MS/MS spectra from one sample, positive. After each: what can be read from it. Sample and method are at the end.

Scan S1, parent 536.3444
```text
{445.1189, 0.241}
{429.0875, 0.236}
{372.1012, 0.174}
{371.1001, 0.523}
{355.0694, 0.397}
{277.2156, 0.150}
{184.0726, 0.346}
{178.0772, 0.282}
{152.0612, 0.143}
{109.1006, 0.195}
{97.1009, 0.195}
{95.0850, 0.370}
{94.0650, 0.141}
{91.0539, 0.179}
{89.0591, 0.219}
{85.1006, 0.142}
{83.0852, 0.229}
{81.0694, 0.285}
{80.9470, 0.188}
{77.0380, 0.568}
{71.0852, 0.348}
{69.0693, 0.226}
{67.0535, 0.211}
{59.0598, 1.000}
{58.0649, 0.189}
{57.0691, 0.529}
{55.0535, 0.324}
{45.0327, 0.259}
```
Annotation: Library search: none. No formula scored well. By mass alone: 97.1009 C7H13+, 94.0650 C6H8N+, 91.0539 C7H7+, 83.0852 C6H11+, 71.0852 C5H11+, 58.0649 C3H8N+. Often a marker: 91.0539 (benzyl or tropylium); isomers are possible. RT = 18.1 min

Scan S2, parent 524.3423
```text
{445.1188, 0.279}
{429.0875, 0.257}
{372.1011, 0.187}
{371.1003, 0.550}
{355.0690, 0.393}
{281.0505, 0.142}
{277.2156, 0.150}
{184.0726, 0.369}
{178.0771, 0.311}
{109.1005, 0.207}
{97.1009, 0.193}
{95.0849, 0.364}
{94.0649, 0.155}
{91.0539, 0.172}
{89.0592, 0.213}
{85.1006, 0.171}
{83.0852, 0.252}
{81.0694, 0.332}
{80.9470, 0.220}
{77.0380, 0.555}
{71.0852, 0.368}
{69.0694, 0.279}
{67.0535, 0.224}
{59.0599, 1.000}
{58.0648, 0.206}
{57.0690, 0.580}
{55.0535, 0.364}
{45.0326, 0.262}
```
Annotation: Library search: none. No formula scored well. By mass alone: 97.1009 C7H13+, 94.0649 C6H8N+, 91.0539 C7H7+, 83.0852 C6H11+, 71.0852 C5H11+, 58.0648 C3H8N+. Often a marker: 91.0539 (benzyl or tropylium); isomers are possible. RT = 18.1 min

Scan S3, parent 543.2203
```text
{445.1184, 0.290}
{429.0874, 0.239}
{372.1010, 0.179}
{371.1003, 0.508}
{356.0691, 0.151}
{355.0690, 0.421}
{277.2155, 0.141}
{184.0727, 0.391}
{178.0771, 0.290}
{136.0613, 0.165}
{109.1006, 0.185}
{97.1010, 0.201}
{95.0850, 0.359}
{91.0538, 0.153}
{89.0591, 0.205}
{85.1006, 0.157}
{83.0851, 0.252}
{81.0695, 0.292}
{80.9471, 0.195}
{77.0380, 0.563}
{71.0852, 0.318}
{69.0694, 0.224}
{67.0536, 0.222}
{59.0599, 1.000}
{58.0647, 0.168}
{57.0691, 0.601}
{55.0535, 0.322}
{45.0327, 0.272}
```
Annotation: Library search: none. No formula scored well. By mass alone: 97.1010 C7H13+, 71.0852 C5H11+, 58.0647 C3H8N+. RT = 18.1 min

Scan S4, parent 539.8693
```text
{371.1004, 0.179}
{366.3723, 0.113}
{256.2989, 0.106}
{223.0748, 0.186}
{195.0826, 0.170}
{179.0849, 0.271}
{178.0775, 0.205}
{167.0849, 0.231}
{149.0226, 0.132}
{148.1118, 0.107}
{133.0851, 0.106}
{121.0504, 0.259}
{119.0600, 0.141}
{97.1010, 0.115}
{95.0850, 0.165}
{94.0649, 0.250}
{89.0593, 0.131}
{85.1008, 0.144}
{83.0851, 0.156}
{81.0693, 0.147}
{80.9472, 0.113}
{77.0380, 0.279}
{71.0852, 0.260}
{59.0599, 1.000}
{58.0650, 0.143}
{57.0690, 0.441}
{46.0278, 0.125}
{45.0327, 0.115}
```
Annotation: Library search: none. No formula scored well. By mass alone: 148.1118 C10H14N+, 119.0600 C7H7N2+, 97.1010 C7H13+, 94.0649 C6H8N+, 85.1008 C6H13+, 83.0851 C6H11+, 71.0852 C5H11+, 58.0650 C3H8N+. RT = 18.2 min

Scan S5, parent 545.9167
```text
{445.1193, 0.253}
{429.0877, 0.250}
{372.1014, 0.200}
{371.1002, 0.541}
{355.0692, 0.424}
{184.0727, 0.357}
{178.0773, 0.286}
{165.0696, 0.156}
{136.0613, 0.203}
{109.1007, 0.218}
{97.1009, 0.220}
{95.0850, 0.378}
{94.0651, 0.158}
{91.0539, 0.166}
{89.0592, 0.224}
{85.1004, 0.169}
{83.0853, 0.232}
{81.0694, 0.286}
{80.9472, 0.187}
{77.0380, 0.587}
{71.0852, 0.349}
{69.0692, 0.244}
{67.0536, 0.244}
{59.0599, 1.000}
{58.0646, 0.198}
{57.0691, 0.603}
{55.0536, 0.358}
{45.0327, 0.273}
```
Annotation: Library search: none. No formula scored well. By mass alone: 97.1009 C7H13+, 94.0651 C6H8N+, 91.0539 C7H7+, 83.0853 C6H11+, 71.0852 C5H11+. Often a marker: 91.0539 (benzyl or tropylium); isomers are possible. RT = 18.2 min

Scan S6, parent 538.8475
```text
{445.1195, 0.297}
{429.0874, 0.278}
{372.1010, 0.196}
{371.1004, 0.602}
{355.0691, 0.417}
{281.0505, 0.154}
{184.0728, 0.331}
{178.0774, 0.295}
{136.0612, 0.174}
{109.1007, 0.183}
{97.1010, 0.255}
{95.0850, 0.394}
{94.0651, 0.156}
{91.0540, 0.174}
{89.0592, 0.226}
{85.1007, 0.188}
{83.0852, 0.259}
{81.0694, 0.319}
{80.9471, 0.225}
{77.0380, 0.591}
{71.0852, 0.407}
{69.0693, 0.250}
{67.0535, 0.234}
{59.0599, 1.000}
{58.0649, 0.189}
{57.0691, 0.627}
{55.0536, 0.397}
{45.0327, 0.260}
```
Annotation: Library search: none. No formula scored well. By mass alone: 97.1010 C7H13+, 94.0651 C6H8N+, 91.0540 C7H7+, 83.0852 C6H11+, 71.0852 C5H11+, 58.0649 C3H8N+. Often a marker: 91.0540 (benzyl or tropylium); isomers are possible. RT = 18.2 min

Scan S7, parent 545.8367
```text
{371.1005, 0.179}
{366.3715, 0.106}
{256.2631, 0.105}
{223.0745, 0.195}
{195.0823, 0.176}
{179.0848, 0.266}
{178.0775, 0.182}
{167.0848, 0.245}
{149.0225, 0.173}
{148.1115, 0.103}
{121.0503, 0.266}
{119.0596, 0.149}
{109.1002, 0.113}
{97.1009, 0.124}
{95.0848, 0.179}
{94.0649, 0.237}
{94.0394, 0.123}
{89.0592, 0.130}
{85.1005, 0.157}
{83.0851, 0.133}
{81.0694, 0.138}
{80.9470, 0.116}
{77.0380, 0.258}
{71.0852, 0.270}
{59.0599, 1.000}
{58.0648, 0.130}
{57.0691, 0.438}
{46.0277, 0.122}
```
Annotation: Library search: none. No formula scored well. By mass alone: 97.1009 C7H13+, 94.0649 C6H8N+, 71.0852 C5H11+, 58.0648 C3H8N+. RT = 18.2 min

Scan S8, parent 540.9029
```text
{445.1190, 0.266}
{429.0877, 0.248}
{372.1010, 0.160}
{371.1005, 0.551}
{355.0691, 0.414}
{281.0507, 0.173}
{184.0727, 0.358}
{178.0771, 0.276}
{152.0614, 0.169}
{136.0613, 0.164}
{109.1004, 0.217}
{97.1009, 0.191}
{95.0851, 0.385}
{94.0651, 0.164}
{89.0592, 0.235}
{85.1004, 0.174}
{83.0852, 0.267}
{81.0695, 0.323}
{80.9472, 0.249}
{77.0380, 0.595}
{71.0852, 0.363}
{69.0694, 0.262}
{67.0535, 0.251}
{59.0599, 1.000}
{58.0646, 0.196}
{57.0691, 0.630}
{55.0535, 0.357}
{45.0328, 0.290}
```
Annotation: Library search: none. No formula scored well. By mass alone: 97.1009 C7H13+, 94.0651 C6H8N+, 83.0852 C6H11+, 71.0852 C5H11+. RT = 18.2 min

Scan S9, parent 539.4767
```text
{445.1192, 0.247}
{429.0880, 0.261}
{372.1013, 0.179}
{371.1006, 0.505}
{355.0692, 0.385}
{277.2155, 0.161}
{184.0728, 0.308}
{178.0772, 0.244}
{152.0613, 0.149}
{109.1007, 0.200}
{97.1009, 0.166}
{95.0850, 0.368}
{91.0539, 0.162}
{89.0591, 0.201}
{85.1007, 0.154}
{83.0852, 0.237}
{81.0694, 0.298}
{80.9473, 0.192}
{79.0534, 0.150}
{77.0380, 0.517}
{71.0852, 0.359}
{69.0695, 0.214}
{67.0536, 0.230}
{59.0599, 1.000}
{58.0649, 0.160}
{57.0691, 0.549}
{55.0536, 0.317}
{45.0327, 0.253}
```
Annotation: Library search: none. No formula scored well. By mass alone: 97.1009 C7H13+, 91.0539 C7H7+, 83.0852 C6H11+, 71.0852 C5H11+, 69.0695 C5H9+, 58.0649 C3H8N+. Often a marker: 91.0539 (benzyl or tropylium); isomers are possible. RT = 18.3 min

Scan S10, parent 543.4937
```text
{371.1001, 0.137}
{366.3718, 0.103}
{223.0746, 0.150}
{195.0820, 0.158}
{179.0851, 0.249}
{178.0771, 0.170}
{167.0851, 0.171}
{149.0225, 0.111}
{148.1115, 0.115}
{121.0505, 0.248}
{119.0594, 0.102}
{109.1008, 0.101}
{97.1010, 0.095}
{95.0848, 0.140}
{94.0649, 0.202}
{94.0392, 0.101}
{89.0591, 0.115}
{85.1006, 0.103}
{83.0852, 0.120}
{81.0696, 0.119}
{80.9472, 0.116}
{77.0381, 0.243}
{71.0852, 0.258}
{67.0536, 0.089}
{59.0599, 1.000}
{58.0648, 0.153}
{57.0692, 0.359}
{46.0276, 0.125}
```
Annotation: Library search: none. No formula scored well. By mass alone: 97.1010 C7H13+, 94.0649 C6H8N+, 83.0852 C6H11+, 81.0696 C6H9+, 71.0852 C5H11+, 58.0648 C3H8N+. RT = 18.3 min

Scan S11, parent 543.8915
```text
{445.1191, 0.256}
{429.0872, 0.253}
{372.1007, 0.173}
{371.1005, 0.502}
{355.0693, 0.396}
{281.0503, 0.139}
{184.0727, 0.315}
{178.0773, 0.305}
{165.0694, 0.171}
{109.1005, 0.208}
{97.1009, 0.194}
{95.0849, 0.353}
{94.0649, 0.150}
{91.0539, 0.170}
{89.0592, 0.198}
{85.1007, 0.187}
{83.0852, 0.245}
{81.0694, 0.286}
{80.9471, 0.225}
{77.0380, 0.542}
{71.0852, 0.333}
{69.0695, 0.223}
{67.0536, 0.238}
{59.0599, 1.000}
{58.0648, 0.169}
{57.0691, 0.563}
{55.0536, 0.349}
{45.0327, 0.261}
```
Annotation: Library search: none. No formula scored well. By mass alone: 97.1009 C7H13+, 94.0649 C6H8N+, 91.0539 C7H7+, 83.0852 C6H11+, 71.0852 C5H11+, 69.0695 C5H9+, 58.0648 C3H8N+. Often a marker: 91.0539 (benzyl or tropylium); isomers are possible. RT = 18.3 min

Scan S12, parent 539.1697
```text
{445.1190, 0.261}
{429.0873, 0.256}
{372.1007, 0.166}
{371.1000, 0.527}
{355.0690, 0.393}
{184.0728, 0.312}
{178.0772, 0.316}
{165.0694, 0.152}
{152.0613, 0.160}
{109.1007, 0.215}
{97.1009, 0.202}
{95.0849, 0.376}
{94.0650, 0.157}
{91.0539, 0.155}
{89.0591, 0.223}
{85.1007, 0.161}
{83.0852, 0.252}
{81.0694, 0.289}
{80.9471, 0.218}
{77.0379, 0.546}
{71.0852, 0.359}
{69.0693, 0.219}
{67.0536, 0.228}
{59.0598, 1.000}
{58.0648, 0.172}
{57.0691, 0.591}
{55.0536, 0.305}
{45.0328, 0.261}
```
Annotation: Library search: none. No formula scored well. By mass alone: 97.1009 C7H13+, 94.0650 C6H8N+, 91.0539 C7H7+, 83.0852 C6H11+, 71.0852 C5H11+, 58.0648 C3H8N+. Often a marker: 91.0539 (benzyl or tropylium); isomers are possible. RT = 18.4 min

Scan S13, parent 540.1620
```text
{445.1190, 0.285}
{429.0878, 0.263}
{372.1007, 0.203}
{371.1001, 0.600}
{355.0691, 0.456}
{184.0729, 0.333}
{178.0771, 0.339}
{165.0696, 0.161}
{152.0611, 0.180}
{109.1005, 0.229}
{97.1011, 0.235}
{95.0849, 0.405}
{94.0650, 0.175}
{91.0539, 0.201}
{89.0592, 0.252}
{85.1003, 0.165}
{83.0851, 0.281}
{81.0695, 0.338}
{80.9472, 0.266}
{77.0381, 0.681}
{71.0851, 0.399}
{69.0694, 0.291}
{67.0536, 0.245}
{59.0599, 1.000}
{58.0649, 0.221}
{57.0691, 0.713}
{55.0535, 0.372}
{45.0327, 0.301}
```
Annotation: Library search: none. No formula scored well. By mass alone: 97.1011 C7H13+, 94.0650 C6H8N+, 91.0539 C7H7+, 83.0851 C6H11+, 81.0695 C6H9+, 71.0851 C5H11+, 58.0649 C3H8N+. Often a marker: 91.0539 (benzyl or tropylium); isomers are possible. RT = 18.4 min

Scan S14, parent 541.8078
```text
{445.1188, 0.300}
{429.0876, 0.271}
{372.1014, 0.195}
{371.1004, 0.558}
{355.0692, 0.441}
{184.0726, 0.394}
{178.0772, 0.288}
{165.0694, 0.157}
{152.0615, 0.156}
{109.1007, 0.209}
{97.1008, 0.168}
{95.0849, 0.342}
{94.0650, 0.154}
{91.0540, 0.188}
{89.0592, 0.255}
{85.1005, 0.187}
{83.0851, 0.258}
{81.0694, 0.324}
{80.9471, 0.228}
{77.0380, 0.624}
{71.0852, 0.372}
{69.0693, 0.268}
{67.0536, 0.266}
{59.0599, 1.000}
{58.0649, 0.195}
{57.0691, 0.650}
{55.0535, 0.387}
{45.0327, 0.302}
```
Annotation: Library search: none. No formula scored well. By mass alone: 97.1008 C7H13+, 94.0650 C6H8N+, 91.0540 C7H7+, 83.0851 C6H11+, 71.0852 C5H11+, 58.0649 C3H8N+. Often a marker: 91.0540 (benzyl or tropylium); isomers are possible. RT = 18.4 min

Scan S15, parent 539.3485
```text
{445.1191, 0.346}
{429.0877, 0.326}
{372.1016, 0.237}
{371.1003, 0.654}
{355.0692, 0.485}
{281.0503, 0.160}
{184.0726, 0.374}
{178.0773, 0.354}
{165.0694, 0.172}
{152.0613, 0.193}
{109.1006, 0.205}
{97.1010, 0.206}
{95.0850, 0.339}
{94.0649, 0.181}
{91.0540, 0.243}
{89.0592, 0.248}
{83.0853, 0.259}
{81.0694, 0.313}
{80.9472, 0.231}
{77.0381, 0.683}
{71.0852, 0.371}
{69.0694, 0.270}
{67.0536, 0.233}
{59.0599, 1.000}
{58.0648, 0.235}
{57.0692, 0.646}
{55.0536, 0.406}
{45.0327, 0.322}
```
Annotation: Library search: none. No formula scored well. By mass alone: 97.1010 C7H13+, 94.0649 C6H8N+, 91.0540 C7H7+, 83.0853 C6H11+, 71.0852 C5H11+, 58.0648 C3H8N+. Often a marker: 91.0540 (benzyl or tropylium); isomers are possible. RT = 18.5 min

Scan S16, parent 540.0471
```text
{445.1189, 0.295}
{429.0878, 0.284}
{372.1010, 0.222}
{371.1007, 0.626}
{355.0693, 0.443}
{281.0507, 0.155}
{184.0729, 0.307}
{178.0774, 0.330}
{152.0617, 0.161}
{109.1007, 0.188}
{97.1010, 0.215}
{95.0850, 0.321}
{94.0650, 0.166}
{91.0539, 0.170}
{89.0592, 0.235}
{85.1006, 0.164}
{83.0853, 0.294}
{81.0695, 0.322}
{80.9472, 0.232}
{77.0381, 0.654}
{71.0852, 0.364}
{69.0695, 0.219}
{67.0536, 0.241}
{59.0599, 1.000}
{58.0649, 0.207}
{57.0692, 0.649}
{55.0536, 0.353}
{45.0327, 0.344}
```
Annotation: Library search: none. No formula scored well. By mass alone: 97.1010 C7H13+, 94.0650 C6H8N+, 91.0539 C7H7+, 83.0853 C6H11+, 81.0695 C6H9+, 71.0852 C5H11+, 69.0695 C5H9+, 58.0649 C3H8N+. Often a marker: 91.0539 (benzyl or tropylium); isomers are possible. RT = 18.6 min

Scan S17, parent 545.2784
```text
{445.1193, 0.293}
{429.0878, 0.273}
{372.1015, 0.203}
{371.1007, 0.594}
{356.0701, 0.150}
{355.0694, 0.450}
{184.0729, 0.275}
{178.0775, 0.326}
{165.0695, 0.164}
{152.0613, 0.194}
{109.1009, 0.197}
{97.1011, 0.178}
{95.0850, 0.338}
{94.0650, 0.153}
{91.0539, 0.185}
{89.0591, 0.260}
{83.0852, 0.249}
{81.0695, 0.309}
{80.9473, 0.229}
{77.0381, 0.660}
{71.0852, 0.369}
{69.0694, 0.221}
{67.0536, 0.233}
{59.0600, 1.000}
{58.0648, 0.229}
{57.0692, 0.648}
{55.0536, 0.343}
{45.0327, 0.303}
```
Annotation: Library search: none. No formula scored well. By mass alone: 109.1009 C8H13+, 97.1011 C7H13+, 94.0650 C6H8N+, 91.0539 C7H7+, 83.0852 C6H11+, 81.0695 C6H9+, 71.0852 C5H11+, 59.0600 C2H7N2+, 58.0648 C3H8N+. Often a marker: 91.0539 (benzyl or tropylium); isomers are possible. RT = 18.6 min

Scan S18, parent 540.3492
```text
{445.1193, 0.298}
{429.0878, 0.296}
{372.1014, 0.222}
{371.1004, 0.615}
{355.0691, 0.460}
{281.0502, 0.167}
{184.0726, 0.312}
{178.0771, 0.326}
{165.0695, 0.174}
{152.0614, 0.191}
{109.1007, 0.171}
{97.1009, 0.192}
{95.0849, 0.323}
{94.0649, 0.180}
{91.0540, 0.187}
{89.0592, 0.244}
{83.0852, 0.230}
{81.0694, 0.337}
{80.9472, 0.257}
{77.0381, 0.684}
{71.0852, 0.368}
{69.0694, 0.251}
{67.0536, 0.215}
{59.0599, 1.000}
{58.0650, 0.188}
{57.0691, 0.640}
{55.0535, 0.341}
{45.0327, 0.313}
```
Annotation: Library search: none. No formula scored well. By mass alone: 97.1009 C7H13+, 94.0649 C6H8N+, 91.0540 C7H7+, 83.0852 C6H11+, 71.0852 C5H11+, 58.0650 C3H8N+. Often a marker: 91.0540 (benzyl or tropylium); isomers are possible. RT = 18.6 min

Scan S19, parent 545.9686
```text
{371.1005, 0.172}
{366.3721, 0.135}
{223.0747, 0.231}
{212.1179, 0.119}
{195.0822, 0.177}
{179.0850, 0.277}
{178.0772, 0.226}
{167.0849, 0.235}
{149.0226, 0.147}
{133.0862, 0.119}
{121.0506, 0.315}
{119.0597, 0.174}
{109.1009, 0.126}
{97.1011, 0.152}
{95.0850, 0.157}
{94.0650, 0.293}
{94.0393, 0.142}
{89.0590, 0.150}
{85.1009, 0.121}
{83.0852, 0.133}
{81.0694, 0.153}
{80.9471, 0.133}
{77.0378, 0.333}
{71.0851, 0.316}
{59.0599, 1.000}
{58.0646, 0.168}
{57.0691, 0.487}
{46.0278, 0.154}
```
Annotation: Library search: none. No formula scored well. By mass alone: 133.0862 C6H13O3+, 109.1009 C8H13+, 97.1011 C7H13+, 94.0650 C6H8N+, 85.1009 C6H13+, 83.0852 C6H11+, 71.0851 C5H11+. RT = 18.6 min

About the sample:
Species named by the depositors: Water
Study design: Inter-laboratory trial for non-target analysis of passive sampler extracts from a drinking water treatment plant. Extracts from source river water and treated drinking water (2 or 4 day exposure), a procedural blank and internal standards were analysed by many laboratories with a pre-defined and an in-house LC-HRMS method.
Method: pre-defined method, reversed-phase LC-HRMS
Material: drinking water passive sampler extract
